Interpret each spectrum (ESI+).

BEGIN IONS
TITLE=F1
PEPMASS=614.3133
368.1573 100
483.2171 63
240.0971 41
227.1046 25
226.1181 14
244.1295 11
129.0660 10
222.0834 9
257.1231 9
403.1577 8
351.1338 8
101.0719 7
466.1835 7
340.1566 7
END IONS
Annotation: Small ions: 129.0660 C5H9N2O2+, 101.0719 C4H9N2O+. It comes off at 1.7 min.

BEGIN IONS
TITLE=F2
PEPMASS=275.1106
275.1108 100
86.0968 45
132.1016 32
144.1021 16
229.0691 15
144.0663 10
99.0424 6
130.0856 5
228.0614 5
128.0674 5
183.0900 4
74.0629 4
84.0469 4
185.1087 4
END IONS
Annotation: Mass differences fit C2H6O to 229.0691. Small ions: 144.0663 C6H10NO3+, 86.0968 C5H12N+. It comes off at 1.7 min.

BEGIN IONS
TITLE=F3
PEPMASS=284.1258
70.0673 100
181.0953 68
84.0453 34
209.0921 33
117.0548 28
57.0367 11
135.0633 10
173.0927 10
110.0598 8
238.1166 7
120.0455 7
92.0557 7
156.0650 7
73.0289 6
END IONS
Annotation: Small ions: 117.0548 C5H9O3+, 84.0453 C4H6NO+, 73.0289 C3H5O2+. Commonly read as 84.0453 (glutamate or glutamine fragment), though other structures fit. It comes off at 1.7 min.

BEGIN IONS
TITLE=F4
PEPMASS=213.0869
125.0712 100 C6H9N2O+ loss of C3H4O3
70.0661 55 C4H8N+ loss of C5H5NO4
195.0761 47 C9H11N2O3+ loss of H2O
153.0605 17
185.1261 11
196.0946 10
82.0670 9
88.0382 9
108.0758 8
150.0863 8
94.0661 8 C6H8N+ loss of C3H5NO4
97.0764 7 C5H9N2+ loss of C4H4O4
123.1019 7
95.0313 6
END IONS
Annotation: Tentatively O=C(O)CC1NC(=O)C2CCCN2C1=O or a related isomer (C9H12N2O4, [M+H]+). It comes off at 1.7 min.
Candidates for C9H12N2O4 [M+H]+, with the chance of each: O=C(O)CC1NC(=O)C2CCCN2C1=O, p=51% | other, p=49%

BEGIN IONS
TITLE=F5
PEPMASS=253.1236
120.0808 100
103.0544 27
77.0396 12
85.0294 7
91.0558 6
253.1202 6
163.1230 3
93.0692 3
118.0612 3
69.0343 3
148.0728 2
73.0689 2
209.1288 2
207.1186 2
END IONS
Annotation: Small ions: 103.0544 C8H7+, 77.0396 C6H5+. It comes off at 1.7 min.

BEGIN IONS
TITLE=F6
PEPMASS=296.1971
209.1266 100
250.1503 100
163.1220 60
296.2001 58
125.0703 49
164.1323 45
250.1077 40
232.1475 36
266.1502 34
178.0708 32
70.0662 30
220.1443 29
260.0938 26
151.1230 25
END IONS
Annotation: Small ions: 151.1230 C9H15N2+, 70.0662 C4H8N+. Commonly read as 70.0662 (proline immonium), though other structures fit. It comes off at 1.7 min.

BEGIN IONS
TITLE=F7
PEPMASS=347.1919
86.0962 100 C5H12N+
217.0820 98 C8H13N2O5+ loss of C6H14N2O
329.1763 82
228.1319 73
130.0484 67
311.1596 54
330.1573 52
216.1004 48
184.0978 46 C9H14NO3+ loss of C5H13N3O3
211.1112 46 C13H13N3+•
215.0957 42 C13H13NO2+•
234.1088 38 C8H16N3O5+ loss of C6H11NO
154.0527 36 C10H6N2+•
173.1259 35
END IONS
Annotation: Best ion formula, uncertain: C14H27N4O6+. It comes off at 1.7 min.
Candidates for C14H26N4O6 [M+H]+, with the chance of each: Leu-Gln-Ser, CC(C)CC(N)C(=O)NC(CCC(N)=O)C(=O)NC(CO)C(=O)O, p=4% | Ile-Gln-Ser, CCC(C)C(N)C(=O)NC(CCC(N)=O)C(=O)NC(CO)C(=O)O, p=4% | Leu-Asn-Thr, CC(C)CC(N)C(=O)NC(CC(N)=O)C(=O)NC(C(=O)O)C(C)O, p=4% | other, p=88%

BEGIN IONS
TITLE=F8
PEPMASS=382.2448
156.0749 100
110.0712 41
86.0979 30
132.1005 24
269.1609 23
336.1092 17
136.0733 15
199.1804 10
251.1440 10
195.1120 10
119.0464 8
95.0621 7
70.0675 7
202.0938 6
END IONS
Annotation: Best ion formula, uncertain: C18H32N5O4+. It comes off at 1.7 min.

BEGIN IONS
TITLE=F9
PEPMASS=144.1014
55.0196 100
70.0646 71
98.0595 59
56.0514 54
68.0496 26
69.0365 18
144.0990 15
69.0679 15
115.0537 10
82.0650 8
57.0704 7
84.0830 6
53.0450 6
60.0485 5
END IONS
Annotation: The ion is C7H14NO2+. Much of the strong signal is not assigned to this ion. It comes off at 1.7 min.

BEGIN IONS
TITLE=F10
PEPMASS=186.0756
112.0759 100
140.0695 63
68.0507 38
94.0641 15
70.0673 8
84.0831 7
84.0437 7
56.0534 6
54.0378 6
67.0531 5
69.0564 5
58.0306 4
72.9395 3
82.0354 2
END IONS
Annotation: Best ion formula, uncertain: C8H12NO4+. This ion alone may not settle the call. It comes off at 1.7 min.

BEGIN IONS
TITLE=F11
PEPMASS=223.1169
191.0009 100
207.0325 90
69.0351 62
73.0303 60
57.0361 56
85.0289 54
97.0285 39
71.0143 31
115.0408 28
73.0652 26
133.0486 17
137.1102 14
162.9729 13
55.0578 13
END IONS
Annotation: Best ion formula, uncertain: C9H19O6+. This ion alone may not settle the call. Much of the strong signal is not assigned to this ion. It comes off at 1.7 min.

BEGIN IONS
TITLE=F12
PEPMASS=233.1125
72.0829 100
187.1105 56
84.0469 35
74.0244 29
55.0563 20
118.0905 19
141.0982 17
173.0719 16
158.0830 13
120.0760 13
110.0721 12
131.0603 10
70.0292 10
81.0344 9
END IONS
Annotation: The ion is C9H17N2O5+. Much of the strong signal is not assigned to this ion. It comes off at 1.7 min.

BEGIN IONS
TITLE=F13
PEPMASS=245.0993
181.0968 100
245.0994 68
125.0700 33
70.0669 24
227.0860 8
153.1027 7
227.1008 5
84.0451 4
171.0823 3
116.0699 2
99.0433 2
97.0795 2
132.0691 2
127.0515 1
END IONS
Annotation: No confident match or formula. It comes off at 1.7 min.

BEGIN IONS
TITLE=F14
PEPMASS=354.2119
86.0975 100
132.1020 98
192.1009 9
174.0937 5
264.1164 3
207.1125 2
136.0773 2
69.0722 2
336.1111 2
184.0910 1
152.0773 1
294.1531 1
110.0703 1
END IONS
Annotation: Small ions: 86.0975 C5H12N+. Commonly read as 86.0975 (leucine or isoleucine immonium), though other structures fit. Ranked ion formulas (unconfirmed): C15H32NO8+ (63% of fragment height). It comes off at 1.7 min.

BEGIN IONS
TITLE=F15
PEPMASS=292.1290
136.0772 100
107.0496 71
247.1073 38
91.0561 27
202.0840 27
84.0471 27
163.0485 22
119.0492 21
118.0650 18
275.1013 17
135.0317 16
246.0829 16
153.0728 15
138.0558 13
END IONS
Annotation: Small ions: 138.0558 C7H8NO2+, 118.0650 C8H8N+. It comes off at 1.7 min.

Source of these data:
Source given for the study: vinegar
Instrument: Agilent 5977B,  TripleTOF5600
Material: commercial vinegar
Study: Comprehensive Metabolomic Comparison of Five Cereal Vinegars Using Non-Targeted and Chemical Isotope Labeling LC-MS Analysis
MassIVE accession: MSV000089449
